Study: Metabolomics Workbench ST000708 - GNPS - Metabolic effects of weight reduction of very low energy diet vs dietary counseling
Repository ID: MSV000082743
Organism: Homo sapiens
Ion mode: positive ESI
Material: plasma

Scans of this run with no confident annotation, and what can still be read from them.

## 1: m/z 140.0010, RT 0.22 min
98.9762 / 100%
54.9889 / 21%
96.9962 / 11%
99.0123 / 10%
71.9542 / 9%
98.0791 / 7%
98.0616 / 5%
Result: Likely inorganic or metal-containing ion.

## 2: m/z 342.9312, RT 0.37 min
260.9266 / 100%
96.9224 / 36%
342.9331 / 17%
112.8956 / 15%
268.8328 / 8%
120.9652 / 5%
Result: Likely inorganic or metal-containing ion.

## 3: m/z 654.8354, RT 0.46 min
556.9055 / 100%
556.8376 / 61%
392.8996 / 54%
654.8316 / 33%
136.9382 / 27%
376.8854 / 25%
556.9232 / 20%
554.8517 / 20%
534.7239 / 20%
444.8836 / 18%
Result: Likely inorganic or metal-containing ion.

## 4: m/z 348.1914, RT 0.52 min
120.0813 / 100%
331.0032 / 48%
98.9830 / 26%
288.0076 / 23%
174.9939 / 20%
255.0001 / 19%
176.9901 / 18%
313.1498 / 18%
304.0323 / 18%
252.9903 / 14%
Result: Low-mass fragments fit 120.0813 C8H10N+. Commonly read as 120.0813 (phenylalanine immonium), though other structures fit.

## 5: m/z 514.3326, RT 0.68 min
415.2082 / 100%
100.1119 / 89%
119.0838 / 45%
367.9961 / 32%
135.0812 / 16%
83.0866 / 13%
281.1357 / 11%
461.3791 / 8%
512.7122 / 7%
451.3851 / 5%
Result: Low-mass fragments fit 135.0812 C9H11O+, 100.1119 C6H14N+.

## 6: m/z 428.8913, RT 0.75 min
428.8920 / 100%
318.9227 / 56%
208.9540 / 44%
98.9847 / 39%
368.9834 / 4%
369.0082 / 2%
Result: Ion formula C9H16Cl6O4P+; adduct and structure open.

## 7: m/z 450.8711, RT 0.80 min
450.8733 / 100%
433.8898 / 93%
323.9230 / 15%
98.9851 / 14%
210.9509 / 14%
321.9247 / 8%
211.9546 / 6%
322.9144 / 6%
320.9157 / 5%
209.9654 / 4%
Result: Ion formula probably C9H15Cl6NaO4P+. This ion alone may not settle the call.

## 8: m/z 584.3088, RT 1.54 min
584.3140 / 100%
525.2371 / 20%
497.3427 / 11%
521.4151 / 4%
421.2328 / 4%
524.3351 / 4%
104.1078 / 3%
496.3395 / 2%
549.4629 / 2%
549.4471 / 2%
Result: Precursor loses C3H9N to 525.2371. Low-mass fragments fit 104.1078 C5H14NO+. Commonly read as 104.1078 (choline), though other structures fit.

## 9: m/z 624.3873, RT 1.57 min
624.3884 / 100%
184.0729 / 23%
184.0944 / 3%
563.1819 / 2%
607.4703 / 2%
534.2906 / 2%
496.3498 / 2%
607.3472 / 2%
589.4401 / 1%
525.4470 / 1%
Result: Ion formula probably C30H59NO10P+.
Peaks:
m/z 624.3884 C30H59NO10P+ (precursor)
m/z 184.0729 C5H15NO4P+

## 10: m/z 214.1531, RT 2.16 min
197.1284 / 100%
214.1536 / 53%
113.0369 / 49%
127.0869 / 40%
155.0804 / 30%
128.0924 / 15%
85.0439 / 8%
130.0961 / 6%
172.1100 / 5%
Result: Precursor loses C3H9N to 155.0804.

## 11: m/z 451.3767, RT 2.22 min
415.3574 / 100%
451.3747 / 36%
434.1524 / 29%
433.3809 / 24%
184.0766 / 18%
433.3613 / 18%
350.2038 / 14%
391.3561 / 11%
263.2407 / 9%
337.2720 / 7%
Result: Precursor loses 2 H2O to 415.3574, C2H4O2 to 391.3561. Tentative formulas, best first: C28H51O4+ 0.23.

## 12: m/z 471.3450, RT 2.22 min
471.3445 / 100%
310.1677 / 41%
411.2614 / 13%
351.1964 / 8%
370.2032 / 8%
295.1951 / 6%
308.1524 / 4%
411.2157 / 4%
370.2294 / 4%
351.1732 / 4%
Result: Ion formula C28H48NaO4+; adduct and structure open. This ion alone may not settle the call.

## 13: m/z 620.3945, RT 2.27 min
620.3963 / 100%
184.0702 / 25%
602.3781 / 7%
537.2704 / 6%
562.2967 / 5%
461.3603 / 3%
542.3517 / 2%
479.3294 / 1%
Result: Ion formula probably C31H59NO9P+.

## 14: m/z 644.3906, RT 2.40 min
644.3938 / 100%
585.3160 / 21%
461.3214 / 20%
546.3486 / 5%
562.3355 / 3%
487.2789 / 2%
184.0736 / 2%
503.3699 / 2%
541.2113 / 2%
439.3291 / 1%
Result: Ion formula probably C31H60NNaO9P+. A better scan would help confirm this.
Peaks:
m/z 644.3938 C31H60NNaO9P+ (precursor)
m/z 585.3160 C28H51NaO9P+ loss of C3H9N
m/z 503.3699 C29H52NaO5+
m/z 461.3214 C26H46NaO5+

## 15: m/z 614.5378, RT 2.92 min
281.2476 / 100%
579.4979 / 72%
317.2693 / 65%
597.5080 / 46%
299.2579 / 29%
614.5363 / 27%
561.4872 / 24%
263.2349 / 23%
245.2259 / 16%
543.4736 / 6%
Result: C36H72NO6+; most likely C36H68O6 as [M+NH4]+. No structure assigned.
Peaks:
m/z 614.5363 C36H72NO6+ (precursor)
m/z 597.5080 C36H69O6+ loss of NH3
m/z 579.4979 C36H67O5+ loss of H2O + NH3
m/z 561.4872 C36H65O4+ loss of 2 H2O + NH3
m/z 543.4736 C36H63O3+ loss of H9NO3
m/z 317.2693 C18H37O4+
m/z 299.2579 C18H35O3+
m/z 281.2476 C18H33O2+
m/z 245.2259 C18H29+

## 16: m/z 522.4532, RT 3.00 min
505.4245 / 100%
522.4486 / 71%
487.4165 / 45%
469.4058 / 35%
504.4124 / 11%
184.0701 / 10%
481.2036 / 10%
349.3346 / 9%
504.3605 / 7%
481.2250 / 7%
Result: Precursor loses NH3 to 505.4245, H2O + NH3 to 487.4165. Tentative formulas, best first: C32H60NO4+ 0.78. Top candidate: [M+NH4]+ of C32H56O4. If C32H60NO4+: peaks explained: 505.4245 C32H57O4+, 487.4165 C32H55O3+, 469.4058 C32H53O2+.

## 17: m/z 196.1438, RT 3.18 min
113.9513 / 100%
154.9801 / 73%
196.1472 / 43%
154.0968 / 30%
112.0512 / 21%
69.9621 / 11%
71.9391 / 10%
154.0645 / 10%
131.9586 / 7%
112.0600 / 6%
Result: Precursor loses C3H6 to 154.0968. Low-mass fragments fit 154.0968 C7H12N3O+.

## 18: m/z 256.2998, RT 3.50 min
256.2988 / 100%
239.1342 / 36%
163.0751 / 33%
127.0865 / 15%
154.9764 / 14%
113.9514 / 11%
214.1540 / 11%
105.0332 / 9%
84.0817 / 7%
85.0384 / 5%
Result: Unassigned.

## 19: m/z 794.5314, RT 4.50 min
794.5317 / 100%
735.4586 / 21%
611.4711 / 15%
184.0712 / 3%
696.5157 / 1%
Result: Likely the lipid PC 34:3;O (C42H78NO9P, [M+Na]+).
Peaks:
m/z 794.5317 C42H78NNaO9P+ (precursor)
m/z 735.4586 C39H69NaO9P+ loss of C3H9N

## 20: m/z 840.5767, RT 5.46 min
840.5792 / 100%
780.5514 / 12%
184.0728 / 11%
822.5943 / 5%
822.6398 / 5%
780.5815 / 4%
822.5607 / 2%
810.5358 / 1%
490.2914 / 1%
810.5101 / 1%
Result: Likely the lipid PC 38:5;O2 (C46H82NO10P, [M+H]+).
Peaks:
m/z 840.5792 C46H83NO10P+ (precursor)
m/z 822.5607 C46H81NO9P+ loss of H2O
m/z 810.5358 C45H79O10P+•
m/z 780.5514 C44H79NO8P+ loss of C2H4O2
m/z 490.2914 C24H45NO7P+
m/z 184.0728 C5H15NO4P+

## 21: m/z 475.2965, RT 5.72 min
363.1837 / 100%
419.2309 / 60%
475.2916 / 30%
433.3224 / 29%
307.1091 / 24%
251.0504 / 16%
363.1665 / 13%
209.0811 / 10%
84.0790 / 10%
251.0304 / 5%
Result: Ion formula probably C28H44O4P+. This spectrum alone may not be enough to confirm it.

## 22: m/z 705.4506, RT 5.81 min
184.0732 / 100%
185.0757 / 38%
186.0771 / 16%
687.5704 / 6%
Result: Tentatively the lipid PS 30:2 (C36H66NO10P, [M+H]+). The selected precursor is its M+1 isotope peak.

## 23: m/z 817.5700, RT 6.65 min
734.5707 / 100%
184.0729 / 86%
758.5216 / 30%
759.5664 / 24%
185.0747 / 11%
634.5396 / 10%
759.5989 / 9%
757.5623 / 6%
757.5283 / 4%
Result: Ion formula probably C43H82N2O10P+.
Peaks:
m/z 759.5664 C41H80N2O8P+ loss of C2H2O2
m/z 758.5216 C40H75N2O9P+•
m/z 734.5707 C40H81NO8P+ loss of C3HNO2
m/z 634.5396 C39H72NO5+
m/z 184.0729 C5H15NO4P+

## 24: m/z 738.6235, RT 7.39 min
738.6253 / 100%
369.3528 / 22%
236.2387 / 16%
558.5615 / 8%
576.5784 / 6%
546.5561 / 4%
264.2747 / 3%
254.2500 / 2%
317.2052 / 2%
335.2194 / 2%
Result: Likely the lipid HexCer 38:1;O2 (C44H85NO8, [M+H-H2O]+).
Peaks:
m/z 738.6253 C44H84NO7+ (precursor)
m/z 558.5615 C38H72NO+
m/z 369.3528 C27H45+
m/z 236.2387 C16H30N+

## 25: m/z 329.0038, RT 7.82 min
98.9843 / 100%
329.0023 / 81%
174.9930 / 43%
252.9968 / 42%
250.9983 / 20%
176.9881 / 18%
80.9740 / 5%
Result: Ion formula probably C9H19Cl3O4P+. The selected precursor is its M+2 isotope peak.

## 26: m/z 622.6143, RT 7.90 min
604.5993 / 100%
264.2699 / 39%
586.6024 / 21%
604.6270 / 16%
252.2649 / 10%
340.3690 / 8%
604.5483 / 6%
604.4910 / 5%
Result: Tentative formulas, best first: C40H80NO3+ 0.61. Top candidate: [M+H]+ of C40H79NO3. If C40H80NO3+: assigned ions: 604.5993 C40H78NO2+, 264.2699 C18H34N+. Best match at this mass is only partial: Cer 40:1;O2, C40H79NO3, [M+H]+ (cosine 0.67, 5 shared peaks).

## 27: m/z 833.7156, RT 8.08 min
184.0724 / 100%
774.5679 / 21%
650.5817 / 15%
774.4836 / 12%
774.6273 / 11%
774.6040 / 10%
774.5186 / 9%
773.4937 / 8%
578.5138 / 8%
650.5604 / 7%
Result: C47H98N2O7P+; most likely C47H97N2O7P as [M+H]+. No structure assigned. A better scan would help confirm this.
Peaks:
m/z 650.5817 C37H81NO5P+
m/z 184.0724 C5H15NO4P+

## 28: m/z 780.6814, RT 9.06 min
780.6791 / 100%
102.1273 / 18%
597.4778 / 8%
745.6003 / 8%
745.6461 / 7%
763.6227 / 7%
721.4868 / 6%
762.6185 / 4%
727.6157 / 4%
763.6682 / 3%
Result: Precursor loses H2O + NH3 to 745.6461. Low-mass fragments fit 102.1273 C6H16N+.

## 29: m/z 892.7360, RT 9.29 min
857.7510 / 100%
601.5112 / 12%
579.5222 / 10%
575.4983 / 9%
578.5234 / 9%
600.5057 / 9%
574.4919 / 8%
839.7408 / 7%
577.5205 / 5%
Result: Ion formula probably C57H98NO6+. Some main peaks are unassigned, so the spectrum may be mixed.

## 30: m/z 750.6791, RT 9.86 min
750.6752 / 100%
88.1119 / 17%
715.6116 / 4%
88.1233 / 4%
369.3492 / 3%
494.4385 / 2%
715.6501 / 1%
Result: Low-mass fragments fit 88.1119 C5H14N+. Tentative formulas, best first: C50H88NO3+ 0.11.

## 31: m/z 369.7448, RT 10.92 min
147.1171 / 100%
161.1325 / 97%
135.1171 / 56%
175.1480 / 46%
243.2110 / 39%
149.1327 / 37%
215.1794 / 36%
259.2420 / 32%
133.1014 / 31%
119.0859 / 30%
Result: Low-mass fragments fit 161.1325 C12H17+, 149.1327 C11H17+, 147.1171 C11H15+, 135.1171 C10H15+, 133.1014 C10H13+, 119.0859 C9H11+.

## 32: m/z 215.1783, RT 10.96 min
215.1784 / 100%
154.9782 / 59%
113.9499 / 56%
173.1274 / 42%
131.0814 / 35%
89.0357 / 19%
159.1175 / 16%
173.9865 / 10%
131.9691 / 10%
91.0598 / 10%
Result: Ion formula probably C16H23+. This spectrum alone may not be enough to confirm it. Some main peaks are unassigned, so the spectrum may be mixed.

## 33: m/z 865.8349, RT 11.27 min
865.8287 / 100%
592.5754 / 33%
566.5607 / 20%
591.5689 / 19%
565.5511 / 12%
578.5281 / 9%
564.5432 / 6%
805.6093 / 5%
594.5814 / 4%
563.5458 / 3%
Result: Ion formula probably C55H110NO5+.

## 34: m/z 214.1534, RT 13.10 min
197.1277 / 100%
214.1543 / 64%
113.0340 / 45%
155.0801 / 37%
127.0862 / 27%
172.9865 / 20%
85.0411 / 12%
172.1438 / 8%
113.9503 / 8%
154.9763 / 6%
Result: Precursor loses NH3 to 197.1277, C3H9N to 155.0801. Low-mass fragments fit 172.1438 C8H18N3O+, 113.0340 C4H5N2O2+.
